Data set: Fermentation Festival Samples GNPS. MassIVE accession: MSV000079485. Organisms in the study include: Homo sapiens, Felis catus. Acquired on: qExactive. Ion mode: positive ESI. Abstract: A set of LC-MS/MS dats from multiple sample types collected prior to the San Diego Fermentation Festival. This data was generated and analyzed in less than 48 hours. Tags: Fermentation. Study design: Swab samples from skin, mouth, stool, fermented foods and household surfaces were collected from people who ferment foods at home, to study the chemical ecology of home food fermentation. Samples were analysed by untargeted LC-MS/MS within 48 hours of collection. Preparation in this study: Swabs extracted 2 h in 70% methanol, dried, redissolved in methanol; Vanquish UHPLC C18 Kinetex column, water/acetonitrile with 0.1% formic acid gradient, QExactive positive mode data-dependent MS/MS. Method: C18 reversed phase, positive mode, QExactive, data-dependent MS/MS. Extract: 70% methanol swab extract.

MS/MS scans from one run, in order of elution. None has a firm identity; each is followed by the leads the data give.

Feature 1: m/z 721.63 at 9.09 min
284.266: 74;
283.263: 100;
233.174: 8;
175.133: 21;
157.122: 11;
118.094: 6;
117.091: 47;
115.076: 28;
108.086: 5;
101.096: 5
Low-mass fragments fit 157.122 C9H17O2+, 117.091 C6H13O2+, 115.076 C6H11O2+.

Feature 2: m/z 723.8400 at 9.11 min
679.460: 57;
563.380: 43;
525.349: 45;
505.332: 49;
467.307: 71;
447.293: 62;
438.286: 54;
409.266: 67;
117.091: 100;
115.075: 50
Low-mass fragments fit 117.091 C6H13O2+, 115.075 C6H11O2+.

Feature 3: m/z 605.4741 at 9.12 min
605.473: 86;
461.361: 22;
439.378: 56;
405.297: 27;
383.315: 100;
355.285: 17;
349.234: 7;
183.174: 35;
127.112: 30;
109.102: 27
Low-mass fragments fit 127.112 C8H15O+, 109.102 C8H13+.
